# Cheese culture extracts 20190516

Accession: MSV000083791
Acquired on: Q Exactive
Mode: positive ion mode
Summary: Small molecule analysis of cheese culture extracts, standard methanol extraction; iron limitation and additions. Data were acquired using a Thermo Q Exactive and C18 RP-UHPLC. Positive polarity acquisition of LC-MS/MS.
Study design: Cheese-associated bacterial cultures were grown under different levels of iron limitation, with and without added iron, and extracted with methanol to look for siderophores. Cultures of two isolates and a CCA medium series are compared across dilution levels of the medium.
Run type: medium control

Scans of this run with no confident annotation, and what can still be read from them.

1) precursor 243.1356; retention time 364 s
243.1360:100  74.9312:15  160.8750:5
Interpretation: Composition C14H20NaO2+; not identified further. Another ion of the same compound would help confirm this.

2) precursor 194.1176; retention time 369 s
194.1177:100 [precursor]  135.0441:44 [C8H7O2+ (loss of C3H9N)]  58.0657:16 [C3H8N+ (loss of C8H8O2)]  89.0599:3  84.9598:3
109.9585:3  82.9450:3  80.9479:2  107.0491:2 [C7H7O+ (loss of C4H9NO)]  136.0476:2
134.8268:1
Interpretation: C11H16NO2+; most likely C11H16NO2 as [M]+. No structure assigned. (p = 0.86).
Ranked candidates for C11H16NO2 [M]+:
- (4-carboxyphenyl)methyl-trimethylazanium, C[N+](C)(C)Cc1ccc(C(=O)O)cc1 0.54
- (3-carboxyphenyl)methyl-trimethylazanium, C[N+](C)(C)Cc1cccc(C(=O)O)c1 0.06
- something else 0.40

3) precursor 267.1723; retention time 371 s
98.9843:100 [H4O4P+ (loss of C12H24)]  155.0468:11 [C4H12O4P+ (loss of C8H16)]  211.1325:11  95.0856:11 [C7H11+ (loss of C5H17O4P)]  57.0705:7 [C4H9+]
136.0621:7  80.9481:7  69.0703:7 [C5H9+ (loss of C7H19O4P)]  83.0859:6 [C6H11+ (loss of C6H17O4P)]  256.8732:6
238.8638:6  109.1013:5 [C8H13+ (loss of C4H15O4P)]  81.0701:5 [C6H9+ (loss of C6H19O4P)]  116.9949:5  155.0703:5
71.0858:4 [C5H11+ (loss of C7H17O4P)]  97.1014:4 [C7H13+ (loss of C5H15O4P)]  109.0652:4 [C7H9O+ (loss of C5H19O3P)]  111.0442:3  123.1170:3
193.1224:2  211.1122:2  209.1171:2
Interpretation: C12H28O4P+; most likely C12H27O4P as [M+H]+. No structure assigned. Likely class: Organic phosphoric acids and derivatives. (p = 0.90).
Ranked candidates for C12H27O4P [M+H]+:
- Tributyl phosphate, CCCCOP(=O)(OCCCC)OCCCC 0.30
- Triisobutyl phosphate, CC(C)COP(=O)(OCC(C)C)OCC(C)C 0.05
- something else 0.65
